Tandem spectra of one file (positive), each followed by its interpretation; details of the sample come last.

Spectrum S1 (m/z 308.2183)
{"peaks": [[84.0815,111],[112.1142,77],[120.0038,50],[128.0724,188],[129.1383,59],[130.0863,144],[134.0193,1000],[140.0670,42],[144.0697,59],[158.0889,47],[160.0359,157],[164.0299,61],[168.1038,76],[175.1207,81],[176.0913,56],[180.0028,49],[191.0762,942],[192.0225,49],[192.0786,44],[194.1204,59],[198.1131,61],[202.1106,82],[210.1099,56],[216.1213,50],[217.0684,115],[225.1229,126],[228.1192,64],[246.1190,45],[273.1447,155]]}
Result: Best ion formula, uncertain: C13H30N3O5+. A better scan would help confirm this. Some main peaks are unassigned, so the spectrum may be mixed. Retention time: 15 s.

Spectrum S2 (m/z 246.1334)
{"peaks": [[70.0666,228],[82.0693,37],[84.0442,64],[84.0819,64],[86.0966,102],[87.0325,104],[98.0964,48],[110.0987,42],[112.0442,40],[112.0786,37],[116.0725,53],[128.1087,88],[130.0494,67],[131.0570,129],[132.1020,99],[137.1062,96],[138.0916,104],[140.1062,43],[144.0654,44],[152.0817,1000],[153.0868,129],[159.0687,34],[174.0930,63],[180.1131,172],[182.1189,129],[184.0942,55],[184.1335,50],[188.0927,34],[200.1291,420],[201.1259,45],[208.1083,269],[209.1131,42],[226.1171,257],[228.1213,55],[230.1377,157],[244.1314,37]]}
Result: Ion formula C11H20NO5+; adduct and structure open. This ion alone may not settle the call. Some main peaks are unassigned, so the spectrum may be mixed. Retention time: 27 s.

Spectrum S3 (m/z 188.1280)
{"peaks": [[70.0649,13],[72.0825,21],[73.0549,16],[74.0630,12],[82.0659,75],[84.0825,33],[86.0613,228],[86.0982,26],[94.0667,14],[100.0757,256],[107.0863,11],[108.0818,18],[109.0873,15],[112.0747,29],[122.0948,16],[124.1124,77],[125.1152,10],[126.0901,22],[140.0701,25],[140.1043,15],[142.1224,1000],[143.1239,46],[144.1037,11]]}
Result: C9H18NO3+; most likely C9H17NO3 as [M+H]+. No structure assigned. A better scan would help confirm this. Confidence 0.84. Retention time: 28 s.
Fragment ions: 142.1224 C8H16NO+ (CH2O2 lost) | 124.1124 C8H14N+ (CH2O2 + H2O lost) | 100.0757 C5H10NO+ (C4H8O2 lost) | 82.0659 C5H8N+

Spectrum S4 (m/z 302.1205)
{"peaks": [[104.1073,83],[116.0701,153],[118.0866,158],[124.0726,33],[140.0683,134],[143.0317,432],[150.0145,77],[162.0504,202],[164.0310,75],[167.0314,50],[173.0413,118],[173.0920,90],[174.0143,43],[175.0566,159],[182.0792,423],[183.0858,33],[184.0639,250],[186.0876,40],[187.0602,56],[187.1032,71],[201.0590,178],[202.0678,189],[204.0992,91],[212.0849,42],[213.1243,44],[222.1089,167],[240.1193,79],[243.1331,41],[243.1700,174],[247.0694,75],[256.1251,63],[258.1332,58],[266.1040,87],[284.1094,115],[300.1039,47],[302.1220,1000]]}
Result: C11H21NNaO7+; most likely C11H21NO7 as [M+Na]+. No structure assigned. A better scan would help confirm this. Confidence 0.86. Retention time: 19 s.
Fragment ions: 302.1220 C11H21NNaO7+ precursor | 202.0678 C6H13NNaO5+ | 187.0602 C8H11O5+ | 183.0858 C6H15O6+ | 182.0792 C7H13NNaO3+ | 173.0413 C5H10NaO5+ | 167.0314 C6H8NaO4+ | 143.0317 C4H8NaO4+ | 140.0683 C5H11NNaO2+ | 124.0726 C5H11NNaO+ | 118.0866 C5H12NO2+ | 116.0701 C5H10NO2+ | 104.1073 C5H14NO+
Chance of each structure for C11H21NO7 [M+Na]+: CC(C)C(NC(C=O)C(O)C(O)C(O)CO)C(=O)O, p=0.17 | none of these, p=0.83

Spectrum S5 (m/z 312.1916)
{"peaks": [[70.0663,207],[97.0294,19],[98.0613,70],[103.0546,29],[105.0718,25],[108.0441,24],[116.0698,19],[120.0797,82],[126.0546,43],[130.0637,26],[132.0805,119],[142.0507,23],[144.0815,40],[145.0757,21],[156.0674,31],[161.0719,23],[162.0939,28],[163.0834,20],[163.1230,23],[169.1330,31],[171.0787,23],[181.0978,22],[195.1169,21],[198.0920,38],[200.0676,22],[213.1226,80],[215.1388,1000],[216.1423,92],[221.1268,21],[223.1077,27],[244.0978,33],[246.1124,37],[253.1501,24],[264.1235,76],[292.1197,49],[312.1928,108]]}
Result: Tentatively Val-pro-pro, CC(C)C(N)C(=O)N1CCCC1C(=O)N1CCCC1C(=O)O or a related isomer (C15H25N3O4, [M+H]+). Class: Polypeptides. A better scan would help confirm this. Confidence 0.67. Retention time: 45 s.
Fragment ions: 312.1928 C15H26N3O4+ precursor | 215.1388 C10H19N2O3+ (C5H7NO lost) | 213.1226 C10H17N2O3+ (C5H9NO lost) | 132.0805 C9H10N+ | 126.0546 C6H8NO2+
Chance of each structure for C15H25N3O4 [M+H]+: Val-pro-pro, CC(C)C(N)C(=O)N1CCCC1C(=O)N1CCCC1C(=O)O, p=0.67 | none of these, p=0.33

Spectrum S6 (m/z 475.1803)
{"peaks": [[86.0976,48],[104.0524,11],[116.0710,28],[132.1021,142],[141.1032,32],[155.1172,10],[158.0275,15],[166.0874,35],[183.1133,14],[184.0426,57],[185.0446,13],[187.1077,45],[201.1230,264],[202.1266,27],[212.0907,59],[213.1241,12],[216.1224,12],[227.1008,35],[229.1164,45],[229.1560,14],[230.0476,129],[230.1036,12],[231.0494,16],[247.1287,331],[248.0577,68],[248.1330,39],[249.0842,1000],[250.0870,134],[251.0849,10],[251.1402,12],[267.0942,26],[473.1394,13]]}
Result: Best ion formula, uncertain: C20H28N4NaO8+. Confidence 0.77. Retention time: 40 s.
Fragment ions: 249.0842 C10H14N2NaO4+ | 247.1287 C10H19N2O5+ | 229.1164 C8H18N2NaO4+ | 201.1230 C9H17N2O3+ | 187.1077 C8H15N2O3+ | 132.1021 C6H14NO2+

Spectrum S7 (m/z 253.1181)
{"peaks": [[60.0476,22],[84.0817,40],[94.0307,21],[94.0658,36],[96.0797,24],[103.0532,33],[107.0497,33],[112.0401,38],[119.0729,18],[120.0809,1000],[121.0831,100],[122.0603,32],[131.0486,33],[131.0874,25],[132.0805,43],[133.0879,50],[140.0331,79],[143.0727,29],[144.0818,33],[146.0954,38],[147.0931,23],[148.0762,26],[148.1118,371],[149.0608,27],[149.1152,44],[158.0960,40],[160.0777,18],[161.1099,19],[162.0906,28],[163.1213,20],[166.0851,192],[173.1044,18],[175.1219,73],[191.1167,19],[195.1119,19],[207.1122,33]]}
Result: Tentatively Ser-phe, NC(CO)C(=O)NC(Cc1ccccc1)C(=O)O or a related isomer (C12H16N2O4, [M+H]+). Class: Carboxylic acids and derivatives. Confidence 0.65. Retention time: 49 s.
Fragment ions: 158.0960 C11H12N+ (CH5NO4 lost) | 148.1118 C10H14N+ | 132.0805 C9H10N+ | 120.0809 C8H10N+
Chance of each structure for C12H16N2O4 [M+H]+: Ser-phe, NC(CO)C(=O)NC(Cc1ccccc1)C(=O)O, p=0.38 | H-Phe-Ser-OH, NC(Cc1ccccc1)C(=O)NC(CO)C(=O)O, p=0.03 | none of these, p=0.59

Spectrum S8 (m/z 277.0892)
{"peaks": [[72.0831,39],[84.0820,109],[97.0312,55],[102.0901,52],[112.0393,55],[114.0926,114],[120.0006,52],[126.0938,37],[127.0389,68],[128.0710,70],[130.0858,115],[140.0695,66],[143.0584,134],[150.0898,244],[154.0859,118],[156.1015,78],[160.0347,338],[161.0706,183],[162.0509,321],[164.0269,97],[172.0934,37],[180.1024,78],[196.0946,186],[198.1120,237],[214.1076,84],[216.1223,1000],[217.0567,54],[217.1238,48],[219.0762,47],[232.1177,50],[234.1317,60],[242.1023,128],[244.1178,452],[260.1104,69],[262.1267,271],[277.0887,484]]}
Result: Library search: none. No formula scored well. By mass alone: 156.1015 C8H14NO2+, 154.0859 C8H12NO2+, 130.0858 C6H12NO2+, 128.0710 C6H10NO2+, 127.0389 C6H7O3+, 112.0393 C5H6NO2+. Retention time: 18 s.

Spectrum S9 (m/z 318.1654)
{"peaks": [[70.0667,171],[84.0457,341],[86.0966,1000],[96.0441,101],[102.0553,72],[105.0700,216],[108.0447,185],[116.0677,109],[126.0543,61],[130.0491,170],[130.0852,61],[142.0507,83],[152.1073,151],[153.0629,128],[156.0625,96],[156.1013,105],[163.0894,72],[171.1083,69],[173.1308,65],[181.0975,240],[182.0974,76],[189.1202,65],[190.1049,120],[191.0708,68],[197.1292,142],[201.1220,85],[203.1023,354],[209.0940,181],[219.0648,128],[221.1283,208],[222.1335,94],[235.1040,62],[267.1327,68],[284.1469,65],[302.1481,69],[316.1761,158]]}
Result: C13H24N3O6+; most likely C13H23N3O6 as [M+H]+. No structure assigned. A better scan would help confirm this. Confidence 0.74. Retention time: 44 s.
Fragment ions: 221.1283 C12H17N2O2+ (CH7NO4 lost) | 203.1023 C8H15N2O4+ | 197.1292 C10H17N2O2+ | 191.0708 C11H11O3+ | 181.0975 C9H13N2O2+ | 156.1013 C8H14NO2+ | 152.1073 C9H14NO+ | 142.0507 C6H8NO3+ | 130.0491 C5H8NO3+ | 126.0543 C6H8NO2+ | 108.0447 C6H6NO+ | 105.0700 C8H9+ | 102.0553 C4H8NO2+ | 96.0441 C5H6NO+ | 86.0966 C5H12N+
Chance of each structure for C13H23N3O6 [M+H]+: Gly-Glu-Leu, CC(C)CC(NC(=O)C(CCC(=O)O)NC(=O)CN)C(=O)O, p=0.09 | Gly-Glu-Ile, CCC(C)C(NC(=O)C(CCC(=O)O)NC(=O)CN)C(=O)O, p=0.06 | none of these, p=0.85

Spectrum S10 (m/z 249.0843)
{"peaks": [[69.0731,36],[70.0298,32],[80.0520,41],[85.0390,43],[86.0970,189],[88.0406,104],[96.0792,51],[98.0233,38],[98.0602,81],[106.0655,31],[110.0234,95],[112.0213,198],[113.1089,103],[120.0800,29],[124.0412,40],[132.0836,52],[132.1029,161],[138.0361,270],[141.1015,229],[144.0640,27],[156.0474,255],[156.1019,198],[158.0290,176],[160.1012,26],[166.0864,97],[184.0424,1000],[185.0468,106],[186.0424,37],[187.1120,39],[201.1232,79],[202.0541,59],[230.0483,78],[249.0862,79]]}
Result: Best ion formula, uncertain: C10H14N2NaO4+. This ion alone may not settle the call. Some main peaks are unassigned, so the spectrum may be mixed. Retention time: 38 s.

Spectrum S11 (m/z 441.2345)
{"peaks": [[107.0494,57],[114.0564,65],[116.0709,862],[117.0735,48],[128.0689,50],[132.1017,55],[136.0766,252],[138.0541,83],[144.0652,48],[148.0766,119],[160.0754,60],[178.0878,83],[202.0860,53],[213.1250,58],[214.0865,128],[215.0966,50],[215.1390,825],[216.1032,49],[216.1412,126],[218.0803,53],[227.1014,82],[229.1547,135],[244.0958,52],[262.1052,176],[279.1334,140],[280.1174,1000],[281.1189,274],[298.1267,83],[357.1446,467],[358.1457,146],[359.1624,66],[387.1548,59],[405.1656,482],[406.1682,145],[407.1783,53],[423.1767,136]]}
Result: C20H33N4O7+; most likely C20H32N4O7 as [M+H]+. No structure assigned. Confidence 0.87. Retention time: 41 s.
Fragment ions: 280.1174 C14H18NO5+ | 279.1334 C14H19N2O4+ | 229.1547 C11H21N2O3+ | 218.0803 C12H12NO3+ | 215.1390 C10H19N2O3+ | 214.0865 C13H12NO2+ | 202.0860 C12H12NO2+ | 160.0754 C10H10NO+ | 148.0766 C9H10NO+ | 144.0652 C6H10NO3+ | 138.0541 C7H8NO2+ | 136.0766 C8H10NO+ | 132.1017 C6H14NO2+ | 116.0709 C5H10NO2+ | 107.0494 C7H7O+

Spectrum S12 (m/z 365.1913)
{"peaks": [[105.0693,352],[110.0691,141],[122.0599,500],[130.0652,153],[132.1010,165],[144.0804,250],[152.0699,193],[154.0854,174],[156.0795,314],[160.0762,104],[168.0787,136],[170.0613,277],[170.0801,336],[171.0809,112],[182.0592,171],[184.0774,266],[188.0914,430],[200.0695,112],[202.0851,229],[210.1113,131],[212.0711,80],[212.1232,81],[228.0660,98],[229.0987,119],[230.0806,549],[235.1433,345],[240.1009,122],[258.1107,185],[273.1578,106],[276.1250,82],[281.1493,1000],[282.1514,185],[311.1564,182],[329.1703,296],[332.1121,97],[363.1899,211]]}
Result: C15H29N2O8+; most likely C15H28N2O8 as [M+H]+. No structure assigned. A better scan would help confirm this. Confidence 0.82. Retention time: 45 s.
Fragment ions: 329.1703 C15H25N2O6+ (2 H2O lost) | 281.1493 C14H21N2O4+ (CH8O4 lost) | 258.1107 C12H18O6+• | 235.1433 C13H19N2O2+ | 188.0914 C8H14NO4+ | 182.0592 C12H8NO+ | 168.0787 C9H12O3+• | 160.0762 C10H10NO+ | 154.0854 C8H12NO2+ | 152.0699 C8H10NO2+ | 144.0804 C10H10N+ | 132.1010 C6H14NO2+ | 130.0652 C9H8N+ | 122.0599 C7H8NO+ | 105.0693 C8H9+
Chance of each structure for C15H28N2O8 [M+H]+: CC(C)CC(NC(=O)C(C)NCC(=O)C(O)C(O)C(O)CO)C(=O)O (in silico), p=0.07 | CC(C)CC(NC(=O)C(C)NC(C=O)C(O)C(O)C(O)CO)C(=O)O (in silico), p=0.03 | none of these, p=0.90

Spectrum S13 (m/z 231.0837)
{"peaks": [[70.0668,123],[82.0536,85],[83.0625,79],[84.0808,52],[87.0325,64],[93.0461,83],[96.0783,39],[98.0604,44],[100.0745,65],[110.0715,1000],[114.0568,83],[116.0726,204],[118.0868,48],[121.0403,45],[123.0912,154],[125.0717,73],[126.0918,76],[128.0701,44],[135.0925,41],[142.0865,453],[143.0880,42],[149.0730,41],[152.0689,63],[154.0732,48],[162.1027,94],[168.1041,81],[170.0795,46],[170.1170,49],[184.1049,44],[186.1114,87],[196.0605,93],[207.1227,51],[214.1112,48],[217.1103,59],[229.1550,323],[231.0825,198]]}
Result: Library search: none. No formula scored well. By mass alone: 162.1027 C9H12N3+, 123.0912 C7H11N2+, 110.0715 C5H8N3+, 84.0808 C5H10N+. Retention time: 21 s.

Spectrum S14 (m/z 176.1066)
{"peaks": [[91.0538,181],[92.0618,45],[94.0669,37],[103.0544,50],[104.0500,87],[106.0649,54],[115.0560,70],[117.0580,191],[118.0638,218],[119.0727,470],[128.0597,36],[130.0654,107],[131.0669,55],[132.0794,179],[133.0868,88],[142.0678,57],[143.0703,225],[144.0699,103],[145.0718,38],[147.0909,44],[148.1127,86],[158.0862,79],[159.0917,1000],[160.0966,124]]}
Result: Best ion formula, uncertain: C11H14NO+. A better scan would help confirm this. Some main peaks are unassigned, so the spectrum may be mixed. Retention time: 46 s.

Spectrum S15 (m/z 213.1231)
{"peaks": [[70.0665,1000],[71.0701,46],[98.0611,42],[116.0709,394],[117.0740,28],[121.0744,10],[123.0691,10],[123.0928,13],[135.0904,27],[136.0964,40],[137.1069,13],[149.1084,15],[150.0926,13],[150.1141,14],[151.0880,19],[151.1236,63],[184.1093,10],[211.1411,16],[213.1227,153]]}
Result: Ion formula C10H17N2O3+; adduct and structure open. A better scan would help confirm this. Retention time: 21 s.

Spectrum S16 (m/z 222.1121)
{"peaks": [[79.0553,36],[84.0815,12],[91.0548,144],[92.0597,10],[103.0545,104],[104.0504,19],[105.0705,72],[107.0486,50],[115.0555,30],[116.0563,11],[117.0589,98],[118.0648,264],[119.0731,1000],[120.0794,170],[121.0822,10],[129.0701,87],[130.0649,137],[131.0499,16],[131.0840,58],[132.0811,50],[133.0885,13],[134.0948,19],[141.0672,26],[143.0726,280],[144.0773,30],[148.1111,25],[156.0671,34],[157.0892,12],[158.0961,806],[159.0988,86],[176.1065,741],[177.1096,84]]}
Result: [M+H]+ of C12H15NO3; best candidate, uncertain: 2-(2-oxopropylamino)-3-phenylpropanoic acid, CC(=O)CNC(Cc1ccccc1)C(=O)O. Class: Carboxylic acids and derivatives. Confidence 0.63. Retention time: 45 s.
Fragment ions: 176.1065 C11H14NO+ (CH2O2 lost) | 158.0961 C11H12N+ (CH2O2 + H2O lost) | 143.0726 C10H9N+• | 132.0811 C9H10N+ (C3H6O3 lost) | 130.0649 C9H8N+ (C3H8O3 lost) | 129.0701 C10H9+ (C2H7NO3 lost) | 119.0731 C8H9N+• | 118.0648 C8H8N+ | 107.0486 C7H7O+ | 105.0705 C8H9+ | 103.0545 C8H7+ | 91.0548 C7H7+
Chance of each structure for C12H15NO3 [M+H]+: 2-(2-oxopropylamino)-3-phenylpropanoic acid, CC(=O)CNC(Cc1ccccc1)C(=O)O, p=0.63 | none of these, p=0.37

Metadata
Source given for the study: food metagenome
Acquired on: maXis
Sample: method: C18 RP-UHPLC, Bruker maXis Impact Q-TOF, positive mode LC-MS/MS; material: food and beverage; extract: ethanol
Dataset: Global Foodomics dataset 3500
Accession: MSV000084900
